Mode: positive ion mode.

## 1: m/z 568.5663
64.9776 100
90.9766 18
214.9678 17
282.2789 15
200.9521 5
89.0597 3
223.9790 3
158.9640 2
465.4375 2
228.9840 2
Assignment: Tentative composition C36H74NO3+. Some main peaks are unassigned, so the spectrum may be mixed.

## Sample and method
Acquired on: Q Exactive
Preparation in this study: Q Exactive LC-MS/MS of sphingolipid standards and a Bacteroides extract at stepped collision energies of 10 to 50.
Method: MS/MS collision energy 40
Run type: standard
Material: C18 dihydroceramide d18:0/18:0 standard
Project: Analysis of sphingolipids produced by commensal Bacteroides
Tags: sphingolipids, bacteria, Bacteroides, microbiome, ceramides
